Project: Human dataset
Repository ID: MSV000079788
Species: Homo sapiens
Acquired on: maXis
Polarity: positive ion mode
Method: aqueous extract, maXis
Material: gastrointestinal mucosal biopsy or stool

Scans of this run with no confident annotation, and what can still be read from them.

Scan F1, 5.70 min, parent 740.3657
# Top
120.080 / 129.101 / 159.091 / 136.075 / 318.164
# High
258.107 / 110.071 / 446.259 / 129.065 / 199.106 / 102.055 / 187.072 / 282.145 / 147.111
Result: By mass alone: 147.111 C6H15N2O2+, 102.055 C4H8NO2+. No confident formula. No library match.

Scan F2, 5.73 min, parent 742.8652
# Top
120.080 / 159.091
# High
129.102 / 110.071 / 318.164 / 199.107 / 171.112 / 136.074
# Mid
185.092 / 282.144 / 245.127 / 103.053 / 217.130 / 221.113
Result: No confident formula. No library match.

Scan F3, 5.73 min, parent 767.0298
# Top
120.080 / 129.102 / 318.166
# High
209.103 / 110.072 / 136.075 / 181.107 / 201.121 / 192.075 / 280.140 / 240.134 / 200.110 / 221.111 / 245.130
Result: No confident formula. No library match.

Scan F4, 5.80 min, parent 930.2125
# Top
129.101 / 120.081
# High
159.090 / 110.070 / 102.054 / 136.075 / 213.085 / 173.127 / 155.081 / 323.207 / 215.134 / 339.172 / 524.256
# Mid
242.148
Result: By mass alone: 102.054 C4H8NO2+. No confident formula. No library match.

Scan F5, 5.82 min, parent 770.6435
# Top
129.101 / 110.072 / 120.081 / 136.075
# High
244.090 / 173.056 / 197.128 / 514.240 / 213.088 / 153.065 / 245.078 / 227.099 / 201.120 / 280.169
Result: No confident formula. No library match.

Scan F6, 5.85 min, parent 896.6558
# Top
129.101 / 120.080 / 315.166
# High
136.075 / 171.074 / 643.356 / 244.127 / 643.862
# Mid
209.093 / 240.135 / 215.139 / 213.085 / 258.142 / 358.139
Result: No confident formula. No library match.

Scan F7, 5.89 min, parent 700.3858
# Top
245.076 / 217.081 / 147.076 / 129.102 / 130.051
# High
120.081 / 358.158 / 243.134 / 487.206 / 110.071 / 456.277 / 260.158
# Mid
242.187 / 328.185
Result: No confident formula. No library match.

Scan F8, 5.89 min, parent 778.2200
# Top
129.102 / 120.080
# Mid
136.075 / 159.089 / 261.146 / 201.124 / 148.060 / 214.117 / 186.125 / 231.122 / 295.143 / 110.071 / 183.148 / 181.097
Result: No confident formula. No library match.

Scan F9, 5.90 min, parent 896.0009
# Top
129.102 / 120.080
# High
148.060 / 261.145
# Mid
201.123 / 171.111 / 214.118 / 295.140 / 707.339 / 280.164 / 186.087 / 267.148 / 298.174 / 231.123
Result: No confident formula. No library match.

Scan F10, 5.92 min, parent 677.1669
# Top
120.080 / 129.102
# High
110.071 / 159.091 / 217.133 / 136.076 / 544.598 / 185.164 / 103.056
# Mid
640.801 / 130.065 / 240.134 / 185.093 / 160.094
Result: By mass alone: 130.065 C9H8N+. No confident formula. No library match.

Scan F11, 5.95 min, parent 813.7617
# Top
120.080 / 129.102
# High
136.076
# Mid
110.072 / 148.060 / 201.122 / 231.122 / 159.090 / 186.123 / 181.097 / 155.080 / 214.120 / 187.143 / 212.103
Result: No confident formula. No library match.

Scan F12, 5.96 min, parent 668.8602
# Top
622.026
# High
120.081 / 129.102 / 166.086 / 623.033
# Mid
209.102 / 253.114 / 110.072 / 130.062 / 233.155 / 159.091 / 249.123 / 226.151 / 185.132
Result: No confident formula. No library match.

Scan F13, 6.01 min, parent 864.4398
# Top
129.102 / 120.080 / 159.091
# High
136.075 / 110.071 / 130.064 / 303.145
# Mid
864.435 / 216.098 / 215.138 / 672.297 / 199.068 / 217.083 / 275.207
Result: By mass alone: 130.064 C9H8N+. No confident formula. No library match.

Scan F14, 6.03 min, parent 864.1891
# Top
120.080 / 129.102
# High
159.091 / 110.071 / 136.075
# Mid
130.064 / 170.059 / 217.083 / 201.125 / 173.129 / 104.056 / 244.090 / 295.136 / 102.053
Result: By mass alone: 159.091 C10H11N2+, 102.053 C4H8NO2+. No confident formula. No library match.

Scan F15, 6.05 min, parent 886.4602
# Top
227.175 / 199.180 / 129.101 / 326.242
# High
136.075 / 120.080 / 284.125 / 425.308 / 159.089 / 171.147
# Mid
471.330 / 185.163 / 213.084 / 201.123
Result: No confident formula. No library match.

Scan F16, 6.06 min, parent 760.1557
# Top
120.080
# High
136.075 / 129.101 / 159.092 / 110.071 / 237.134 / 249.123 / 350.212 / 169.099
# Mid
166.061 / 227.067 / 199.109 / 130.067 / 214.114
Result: No confident formula. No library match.

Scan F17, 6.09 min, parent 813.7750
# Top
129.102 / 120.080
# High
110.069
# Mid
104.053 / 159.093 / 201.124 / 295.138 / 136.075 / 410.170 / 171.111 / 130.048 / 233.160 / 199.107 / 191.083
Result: No confident formula. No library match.

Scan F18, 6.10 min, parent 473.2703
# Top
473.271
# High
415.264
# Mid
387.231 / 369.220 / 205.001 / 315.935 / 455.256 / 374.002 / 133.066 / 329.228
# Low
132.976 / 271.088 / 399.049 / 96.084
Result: Precursor loses H2O to 455.256. No confident formula. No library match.

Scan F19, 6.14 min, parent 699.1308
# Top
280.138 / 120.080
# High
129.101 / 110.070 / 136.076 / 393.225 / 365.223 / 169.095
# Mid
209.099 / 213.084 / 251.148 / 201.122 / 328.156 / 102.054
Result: By mass alone: 136.076 C8H10NO+, 102.054 C4H8NO2+. No confident formula. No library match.

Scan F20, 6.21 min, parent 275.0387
# Top
158.976 [C7H5Cl2+ loss of C9H8] / 160.973
# Mid
129.069 [C10H9+ loss of C6H4Cl2] / 159.980 / 122.999 [C7H4Cl+ loss of C9H9Cl] / 128.061
# Low
205.100
Result: Ion formula probably C16H13Cl2+. (p = 0.65)

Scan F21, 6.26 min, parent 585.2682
# Top
299.139 [C17H19N2O3+]
# High
300.142 / 285.124 [C16H17N2O3+] / 585.270 [precursor] / 282.114
# Mid
335.161 / 286.126 [C13H20NO6+] / 568.245 [C33H34N3O6+ loss of NH3] / 241.135 / 214.102 [C5H16N3O6+] / 301.146 / 131.082 [C5H11N2O2+] / 285.153 [C12H21N4O4+] / 558.015
Result: Ion formula probably C33H37N4O6+. Likely class: Tetrapyrroles and derivatives. (p = 0.76).
Chance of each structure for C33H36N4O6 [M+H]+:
- C=CC1=C(C)C(=O)NC1=Cc1[nH]c(Cc2[nH]c(C=C3NC(=O)C(C)=C3C=C)c(C)c2CCC(=O)O)c(CCC(=O)O)c1C: 0.16
- C=Cc1c(Cc2[nH]c(C=C3NC(=O)C(CCC(=O)O)=C3C)c(C)c2C=C)[nH]c(C=C2NC(=O)C(CCC(=O)O)=C2C)c1C: 0.06
- C=Cc1c(Cc2[nH]c(C=C3NC(=O)C(C)=C3CCC(=O)O)c(C)c2C=C)[nH]c(C=C2NC(=O)C(C)=C2CCC(=O)O)c1C: 0.04
- none of these: 0.74

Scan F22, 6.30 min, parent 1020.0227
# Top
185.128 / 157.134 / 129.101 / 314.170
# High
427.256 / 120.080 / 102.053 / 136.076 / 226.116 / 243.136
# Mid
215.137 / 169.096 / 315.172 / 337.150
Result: By mass alone: 157.134 C8H17N2O+, 136.076 C8H10NO+. No confident formula. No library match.

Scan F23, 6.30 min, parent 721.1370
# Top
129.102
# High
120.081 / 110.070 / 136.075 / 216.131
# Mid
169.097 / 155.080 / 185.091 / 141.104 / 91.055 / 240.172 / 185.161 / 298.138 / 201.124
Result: No confident formula. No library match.

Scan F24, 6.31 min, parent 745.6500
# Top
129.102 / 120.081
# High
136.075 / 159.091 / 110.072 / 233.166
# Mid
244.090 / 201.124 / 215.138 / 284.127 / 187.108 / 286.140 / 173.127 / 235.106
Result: No confident formula. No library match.

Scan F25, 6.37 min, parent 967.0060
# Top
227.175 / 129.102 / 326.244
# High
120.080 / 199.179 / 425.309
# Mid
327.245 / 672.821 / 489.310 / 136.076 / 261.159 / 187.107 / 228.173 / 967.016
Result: No confident formula. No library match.

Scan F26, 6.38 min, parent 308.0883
# Top
160.972 / 158.976
# Mid
129.070 [C10H9+ loss of C6H6NNaO4] / 162.971 / 161.979 / 159.979 / 277.036 / 130.074 / 278.041 [C14H9NNaO4+ loss of C2H6] / 122.999
# Low
128.063 / 279.032 / 124.005 / 276.041
Result: Ion formula probably C16H15NNaO4+. (p = 0.66)

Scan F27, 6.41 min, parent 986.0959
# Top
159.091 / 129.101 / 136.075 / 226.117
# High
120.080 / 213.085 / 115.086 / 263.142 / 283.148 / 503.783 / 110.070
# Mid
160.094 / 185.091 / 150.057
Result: By mass alone: 115.086 C5H11N2O+. No confident formula. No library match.

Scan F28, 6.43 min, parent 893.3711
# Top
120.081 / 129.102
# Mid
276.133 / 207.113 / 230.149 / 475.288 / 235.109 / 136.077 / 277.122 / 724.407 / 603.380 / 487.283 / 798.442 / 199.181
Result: No confident formula. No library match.

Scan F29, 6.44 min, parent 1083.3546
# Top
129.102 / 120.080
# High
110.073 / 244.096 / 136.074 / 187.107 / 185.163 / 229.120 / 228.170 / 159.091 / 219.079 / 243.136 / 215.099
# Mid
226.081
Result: No confident formula. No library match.
